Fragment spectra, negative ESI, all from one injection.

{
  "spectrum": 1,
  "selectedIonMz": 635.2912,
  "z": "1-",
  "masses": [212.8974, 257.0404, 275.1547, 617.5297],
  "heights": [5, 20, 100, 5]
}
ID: Ranked ion formulas (unconfirmed): C34H43N4O6S- 0.08. Retention 67.9 min. Energy setting: 35.

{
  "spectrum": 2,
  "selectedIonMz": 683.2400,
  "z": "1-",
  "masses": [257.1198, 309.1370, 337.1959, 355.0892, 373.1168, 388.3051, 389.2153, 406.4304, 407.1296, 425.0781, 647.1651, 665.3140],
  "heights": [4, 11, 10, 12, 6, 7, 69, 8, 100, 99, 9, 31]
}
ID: Ranked ion formulas (unconfirmed): C22H44N4O18P- 0.42. Retention 67.9 min. Energy setting: 35.

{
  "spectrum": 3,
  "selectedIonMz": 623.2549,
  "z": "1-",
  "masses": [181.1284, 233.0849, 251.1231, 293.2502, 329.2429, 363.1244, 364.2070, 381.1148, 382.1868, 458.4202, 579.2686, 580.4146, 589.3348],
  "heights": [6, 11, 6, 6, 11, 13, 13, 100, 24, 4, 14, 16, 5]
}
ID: Ranked ion formulas (unconfirmed): C35H38F3N2O3S- 0.30. Retention 69.1 min. Energy setting: 35.

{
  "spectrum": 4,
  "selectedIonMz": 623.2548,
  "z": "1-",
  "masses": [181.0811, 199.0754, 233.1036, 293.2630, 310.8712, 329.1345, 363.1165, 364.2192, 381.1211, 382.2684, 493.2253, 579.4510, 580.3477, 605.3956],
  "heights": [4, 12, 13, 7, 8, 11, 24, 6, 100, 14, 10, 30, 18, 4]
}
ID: Ranked ion formulas (unconfirmed): C32H39N4O7S- 0.09. Retention 69.2 min. Energy setting: 35.

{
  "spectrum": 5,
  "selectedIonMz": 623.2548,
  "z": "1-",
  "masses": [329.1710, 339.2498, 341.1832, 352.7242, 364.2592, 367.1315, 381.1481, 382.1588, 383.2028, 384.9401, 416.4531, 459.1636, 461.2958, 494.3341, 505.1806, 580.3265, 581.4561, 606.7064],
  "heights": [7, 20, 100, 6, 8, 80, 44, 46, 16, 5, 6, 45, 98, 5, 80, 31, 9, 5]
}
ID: Ranked ion formulas (unconfirmed): C32H39N4O7S- 0.09. Retention 69.2 min. Energy setting: 35.

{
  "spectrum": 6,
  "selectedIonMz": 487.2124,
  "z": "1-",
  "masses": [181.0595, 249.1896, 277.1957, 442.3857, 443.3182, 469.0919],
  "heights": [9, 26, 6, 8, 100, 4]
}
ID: Best ion formula, uncertain: C23H31N6O4S-. Much of the strong signal is not assigned to this ion. Retention 69.3 min. Energy setting: 35.

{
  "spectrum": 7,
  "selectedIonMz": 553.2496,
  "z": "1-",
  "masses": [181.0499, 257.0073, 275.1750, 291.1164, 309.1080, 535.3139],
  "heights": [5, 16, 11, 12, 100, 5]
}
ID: Ranked ion formulas (unconfirmed): C29H37N4O5S- 0.08. Retention 69.3 min. Energy setting: 35.

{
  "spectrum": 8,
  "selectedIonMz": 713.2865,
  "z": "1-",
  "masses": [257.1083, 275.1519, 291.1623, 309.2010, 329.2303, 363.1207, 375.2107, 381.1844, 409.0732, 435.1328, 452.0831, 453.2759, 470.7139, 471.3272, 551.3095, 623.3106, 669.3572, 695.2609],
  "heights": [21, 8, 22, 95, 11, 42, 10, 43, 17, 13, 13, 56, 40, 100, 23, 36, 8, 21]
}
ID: Ranked ion formulas (unconfirmed): C41H43F2N2O5S- 0.27. Retention 69.3 min. Energy setting: 35.

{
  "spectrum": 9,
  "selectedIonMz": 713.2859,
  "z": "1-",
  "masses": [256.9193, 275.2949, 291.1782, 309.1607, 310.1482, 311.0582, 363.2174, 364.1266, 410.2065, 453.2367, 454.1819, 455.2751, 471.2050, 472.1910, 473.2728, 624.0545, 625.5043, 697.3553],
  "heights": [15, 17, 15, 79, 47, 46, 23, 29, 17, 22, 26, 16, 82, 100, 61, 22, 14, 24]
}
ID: Ranked ion formulas (unconfirmed): C43H41N2O8- 0.18; C35H45N4O10S- 0.09. Retention 69.5 min. Energy setting: 35.

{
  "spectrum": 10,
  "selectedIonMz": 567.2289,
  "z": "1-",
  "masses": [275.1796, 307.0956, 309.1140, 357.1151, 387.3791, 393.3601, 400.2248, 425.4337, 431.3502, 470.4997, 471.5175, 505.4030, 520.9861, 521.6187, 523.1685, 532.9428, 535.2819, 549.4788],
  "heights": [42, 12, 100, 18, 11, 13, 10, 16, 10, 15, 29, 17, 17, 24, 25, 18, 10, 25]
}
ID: Ranked ion formulas (unconfirmed): C37H31N2O4- 0.18. Retention 69.5 min. Energy setting: 35.

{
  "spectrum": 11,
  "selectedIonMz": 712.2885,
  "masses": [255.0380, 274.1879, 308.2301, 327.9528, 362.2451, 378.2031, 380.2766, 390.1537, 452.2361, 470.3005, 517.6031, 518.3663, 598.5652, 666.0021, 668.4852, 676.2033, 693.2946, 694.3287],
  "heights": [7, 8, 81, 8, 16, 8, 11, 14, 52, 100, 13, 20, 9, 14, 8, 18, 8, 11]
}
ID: Unknown. Retention 69.6 min. Energy setting: 35.

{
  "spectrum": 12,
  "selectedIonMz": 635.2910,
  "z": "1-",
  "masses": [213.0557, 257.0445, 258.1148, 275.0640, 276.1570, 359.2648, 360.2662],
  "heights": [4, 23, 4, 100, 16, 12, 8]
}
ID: Ranked ion formulas (unconfirmed): C34H43N4O6S- 0.10. Retention 69.7 min. Energy setting: 35.

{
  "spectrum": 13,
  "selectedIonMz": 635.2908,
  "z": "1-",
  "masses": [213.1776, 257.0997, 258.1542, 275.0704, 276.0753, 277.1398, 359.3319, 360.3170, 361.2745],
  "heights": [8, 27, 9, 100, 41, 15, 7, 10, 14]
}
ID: Ranked ion formulas (unconfirmed): C23H48N4O14P- 0.17. Retention 69.7 min. Energy setting: 35.

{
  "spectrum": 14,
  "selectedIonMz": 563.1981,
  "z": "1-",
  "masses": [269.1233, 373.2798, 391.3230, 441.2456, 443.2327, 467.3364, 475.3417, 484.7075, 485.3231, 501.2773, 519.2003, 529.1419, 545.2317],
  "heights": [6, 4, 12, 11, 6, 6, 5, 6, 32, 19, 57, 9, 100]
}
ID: Best ion formula, uncertain: C24H35O15-. Much of the strong signal is not assigned to this ion. Retention 70.3 min. Energy setting: 35.

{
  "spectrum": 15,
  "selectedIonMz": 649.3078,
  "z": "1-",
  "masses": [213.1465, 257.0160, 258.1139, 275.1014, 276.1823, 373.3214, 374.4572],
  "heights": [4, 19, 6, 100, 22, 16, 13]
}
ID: Ranked ion formulas (unconfirmed): C31H45N4O11- 0.18. Retention 70.5 min. Energy setting: 35.

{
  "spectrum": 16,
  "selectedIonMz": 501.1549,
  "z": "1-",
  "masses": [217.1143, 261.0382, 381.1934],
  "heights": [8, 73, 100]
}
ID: Ranked ion formulas (unconfirmed): C21H29N2O10S- 0.57. The first would be C21H30N2O10S as [M-H]-. Assuming C21H29N2O10S-: fragments: 381.1934 C20H29O7-, 261.0382 C17H9OS-. Retention 71.3 min. Energy setting: 35.

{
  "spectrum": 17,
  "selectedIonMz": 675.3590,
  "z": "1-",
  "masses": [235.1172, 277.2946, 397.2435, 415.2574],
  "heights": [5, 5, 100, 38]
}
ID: Ranked ion formulas (unconfirmed): C27H56N4O13P- 0.25. Retention 71.6 min. Energy setting: 35.

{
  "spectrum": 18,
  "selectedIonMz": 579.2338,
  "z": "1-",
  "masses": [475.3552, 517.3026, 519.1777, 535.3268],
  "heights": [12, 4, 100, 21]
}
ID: Ranked ion formulas (unconfirmed): C31H35N2O9- 0.26. Retention 71.8 min. Energy setting: 35.

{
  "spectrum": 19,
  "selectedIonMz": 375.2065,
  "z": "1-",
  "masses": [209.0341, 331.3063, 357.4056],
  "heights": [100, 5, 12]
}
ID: Ranked ion formulas (unconfirmed): C16H31N4O4S- 0.14. Retention 71.9 min. Energy setting: 35.

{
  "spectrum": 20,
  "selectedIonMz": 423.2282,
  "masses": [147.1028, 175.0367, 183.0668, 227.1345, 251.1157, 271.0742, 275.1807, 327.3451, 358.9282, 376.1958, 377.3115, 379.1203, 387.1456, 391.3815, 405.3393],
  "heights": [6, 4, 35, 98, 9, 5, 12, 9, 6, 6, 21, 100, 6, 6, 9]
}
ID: Best ion formula, uncertain: C25H31N2O4-. Much of the strong signal is not assigned to this ion. Retention 72.6 min. Energy setting: 35.

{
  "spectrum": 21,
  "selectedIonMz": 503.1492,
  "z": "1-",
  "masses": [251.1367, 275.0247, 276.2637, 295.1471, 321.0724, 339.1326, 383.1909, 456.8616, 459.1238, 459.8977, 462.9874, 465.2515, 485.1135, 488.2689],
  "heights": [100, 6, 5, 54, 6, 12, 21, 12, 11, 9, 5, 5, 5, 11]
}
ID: Ranked ion formulas (unconfirmed): C24H27N2O8S- 0.16. Retention 72.8 min. Energy setting: 35.

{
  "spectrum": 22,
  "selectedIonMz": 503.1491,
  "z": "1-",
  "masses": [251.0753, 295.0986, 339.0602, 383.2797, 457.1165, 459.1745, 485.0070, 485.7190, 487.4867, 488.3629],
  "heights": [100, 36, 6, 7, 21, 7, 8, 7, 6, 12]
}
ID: No annotation. Retention 72.9 min. Energy setting: 35.

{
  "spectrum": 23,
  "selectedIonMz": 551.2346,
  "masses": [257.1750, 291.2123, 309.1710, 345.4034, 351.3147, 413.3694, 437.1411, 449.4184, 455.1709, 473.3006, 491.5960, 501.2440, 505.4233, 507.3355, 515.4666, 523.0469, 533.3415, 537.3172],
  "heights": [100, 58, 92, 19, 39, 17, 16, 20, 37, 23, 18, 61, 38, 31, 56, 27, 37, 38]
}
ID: Best ion formula, uncertain: C24H39O14-. Much of the strong signal is not assigned to this ion. Retention 72.9 min. Energy setting: 35.

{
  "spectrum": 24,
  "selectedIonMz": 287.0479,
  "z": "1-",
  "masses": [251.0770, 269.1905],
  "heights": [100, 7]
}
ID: Best ion formula, uncertain: C16H12ClO3-. This ion alone may not settle the call. Much of the strong signal is not assigned to this ion. Retention 72.9 min. Energy setting: 35.

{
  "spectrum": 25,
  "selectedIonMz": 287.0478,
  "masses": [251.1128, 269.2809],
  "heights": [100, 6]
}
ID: Best ion formula, uncertain: C16H12ClO3-. This ion alone may not settle the call. Much of the strong signal is not assigned to this ion. Retention 73.0 min. Energy setting: 35.

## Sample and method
Listed for the study as a whole: Petroselinum crispum, blank sample
Acquired on: LTQ-FT (Thermo Fisher Scientific)
Run details: cultivar: Paramount; treatment: cultivation shelf grown, 15N labeled; organism: Petroselinum crispum; tissue: root
Data set: LC-MS analysis of parsley
